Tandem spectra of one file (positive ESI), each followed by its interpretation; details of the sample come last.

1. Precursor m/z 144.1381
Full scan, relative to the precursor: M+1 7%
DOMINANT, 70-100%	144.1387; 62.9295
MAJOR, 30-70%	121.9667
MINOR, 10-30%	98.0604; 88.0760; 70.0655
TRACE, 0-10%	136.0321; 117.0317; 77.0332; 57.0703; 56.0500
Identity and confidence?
Likely formula C8H17NO ([M+H]+, ion C8H18NO+). Much of the strong signal is not assigned to this ion. RT = 295 s Collision energy 53.

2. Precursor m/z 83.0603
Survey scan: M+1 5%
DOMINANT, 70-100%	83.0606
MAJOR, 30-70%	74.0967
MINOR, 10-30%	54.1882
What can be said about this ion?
Tentative composition C4H7N2+. This scan alone may not settle the call. RT = 298 s Collision energy 53.

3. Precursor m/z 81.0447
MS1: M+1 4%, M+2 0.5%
DOMINANT, 70-100%	54.0344 [C3H4N+ (HCN lost)]
MAJOR, 30-70%	81.0449 [precursor]
MINOR, 10-30%	53.9979
TRACE, 0-10%	73.0553
What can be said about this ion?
Ion formula C4H5N2+; adduct and structure open. This scan alone may not settle the call. Confidence 0.97. RT = 294 s Collision energy 53.
Ranked candidates for C4H4N2 [M+H]+: Pyrimidine, c1cncnc1: 13% | Pyrazine, c1cnccn1: 7% | not listed: 80%

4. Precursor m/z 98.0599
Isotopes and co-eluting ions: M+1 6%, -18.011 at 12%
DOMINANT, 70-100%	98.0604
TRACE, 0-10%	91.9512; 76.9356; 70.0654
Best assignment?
Tentative composition C5H8NO+. RT = 292 s Collision energy 53.

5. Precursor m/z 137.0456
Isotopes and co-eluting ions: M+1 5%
DOMINANT, 70-100%	137.0463 [precursor]
MINOR, 10-30%	122.0839; 119.0354 [C5H3N4+ (H2O lost)]; 110.0356 [C4H4N3O+ (HCN lost)]; 109.0765; 82.0404 [C3H4N3+ (C2HNO lost)]
TRACE, 0-10%	67.0293 [C3H3N2+ (C2H2N2O lost)]
Which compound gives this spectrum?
Likely formula C5H4N4O ([M+H]+, ion C5H5N4O+). Confidence 0.97. RT = 292 s Collision energy 53.
Ranked candidates for C5H4N4O [M+H]+: Hypoxanthine, Oc1ncnc2nc[nH]c12: 47% | 9-hydroxypurine, On1cnc2cncnc21: 12% | Allopurinol, Oc1ncnc2n[nH]cc12: 8% | not listed: 33%

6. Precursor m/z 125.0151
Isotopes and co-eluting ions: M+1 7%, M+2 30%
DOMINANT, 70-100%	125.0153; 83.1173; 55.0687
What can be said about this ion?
Tentative composition C7H6Cl+. This scan alone may not settle the call. RT = 295 s Collision energy 53.

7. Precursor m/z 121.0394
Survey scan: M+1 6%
DOMINANT, 70-100%	121.0401 [precursor]; 93.0451 [C5H5N2+ (CO lost)]
MINOR, 10-30%	107.0059; 93.0399; 82.9273; 76.9024; 66.0340 [C4H4N+ (C2HNO lost)]
What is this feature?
Likely formula C6H4N2O ([M+H]+, ion C6H5N2O+). Confidence 0.88. RT = 285 s Collision energy 53.

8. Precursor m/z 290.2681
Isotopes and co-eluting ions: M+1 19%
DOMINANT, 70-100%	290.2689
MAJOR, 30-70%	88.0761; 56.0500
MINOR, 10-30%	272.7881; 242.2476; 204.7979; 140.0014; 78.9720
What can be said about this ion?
Tentative composition C16H36NO3+. RT = 291 s Collision energy 53.

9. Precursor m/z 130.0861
DOMINANT, 70-100%	84.0811 [C5H10N+ (CH2O2 lost)]; 59.9916; 57.0704 [C4H9+ (C2H3NO2 lost)]; 56.0500 [C3H6N+ (C3H6O2 lost)]
Identity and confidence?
[M+H]+ of C6H11NO2; a weak lead is Pipecolic acid, O=C(O)C1CCCCN1 or something close to it. Confidence 0.52. The spectrum may be mixed. RT = 291 s Collision energy 53.
Ranked candidates: Pipecolic acid, O=C(O)C1CCCCN1 as [M+H]+: 41% | 2-amino-6-hydroxyhexanoic acid, NC(CCCCO)C(=O)O as [M+H-H2O]+: 5% | not listed: 54%

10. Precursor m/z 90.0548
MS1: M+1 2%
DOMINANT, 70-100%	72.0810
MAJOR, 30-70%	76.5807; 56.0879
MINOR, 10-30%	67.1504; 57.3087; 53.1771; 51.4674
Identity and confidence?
Ion formula C3H8NO2+; adduct and structure open. This scan alone may not settle the call. Much of the strong signal is not assigned to this ion. RT = 288 s Collision energy 53.

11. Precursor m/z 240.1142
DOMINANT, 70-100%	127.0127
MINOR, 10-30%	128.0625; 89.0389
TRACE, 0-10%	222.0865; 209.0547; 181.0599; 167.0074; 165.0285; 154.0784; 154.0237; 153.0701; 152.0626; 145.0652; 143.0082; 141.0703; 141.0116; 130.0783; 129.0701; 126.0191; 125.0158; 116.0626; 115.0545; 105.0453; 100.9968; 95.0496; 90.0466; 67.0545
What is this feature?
Unassigned. The spectrum may be mixed. RT = 292 s Collision energy 53.

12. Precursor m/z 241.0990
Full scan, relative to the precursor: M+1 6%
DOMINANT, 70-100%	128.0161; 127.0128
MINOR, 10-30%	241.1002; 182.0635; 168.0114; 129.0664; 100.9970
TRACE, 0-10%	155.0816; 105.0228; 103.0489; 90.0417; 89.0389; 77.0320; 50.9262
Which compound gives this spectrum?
No annotation. RT = 288 s Collision energy 53.

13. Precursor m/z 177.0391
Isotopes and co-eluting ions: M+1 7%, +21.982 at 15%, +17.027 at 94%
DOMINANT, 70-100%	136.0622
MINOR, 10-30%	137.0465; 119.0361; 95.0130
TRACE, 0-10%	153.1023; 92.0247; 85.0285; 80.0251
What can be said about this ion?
Likely formula C6H8O6 ([M+H]+, ion C6H9O6+). Much of the strong signal is not assigned to this ion. RT = 295 s Collision energy 53.

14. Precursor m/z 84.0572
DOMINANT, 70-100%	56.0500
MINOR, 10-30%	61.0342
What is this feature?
Likely formula C3H5N3 ([M+H]+, ion C3H6N3+). The spectrum may be mixed. RT = 285 s Collision energy 53.

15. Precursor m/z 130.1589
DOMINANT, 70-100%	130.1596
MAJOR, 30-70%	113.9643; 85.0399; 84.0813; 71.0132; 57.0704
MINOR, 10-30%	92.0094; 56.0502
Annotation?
Tentative composition C8H20N+. The spectrum may be mixed. RT = 292 s Collision energy 53.

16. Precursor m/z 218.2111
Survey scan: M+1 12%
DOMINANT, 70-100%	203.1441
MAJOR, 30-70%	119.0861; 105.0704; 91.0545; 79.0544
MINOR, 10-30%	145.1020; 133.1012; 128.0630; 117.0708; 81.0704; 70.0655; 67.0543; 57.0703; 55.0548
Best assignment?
Ion formula C12H28NO2+; adduct and structure open. RT = 295 s Collision energy 53.

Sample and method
Sample origin: Rattus norvegicus
Acquired on: Thermo Q Exactive Orbitrap
Study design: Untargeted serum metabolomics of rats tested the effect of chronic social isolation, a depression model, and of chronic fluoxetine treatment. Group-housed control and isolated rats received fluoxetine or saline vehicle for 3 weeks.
Dose: 15 mg/kg/day
Time: 3 weeks treatment
Material: serum
Health: control (group housed)
Treatment: fluoxetine
Project: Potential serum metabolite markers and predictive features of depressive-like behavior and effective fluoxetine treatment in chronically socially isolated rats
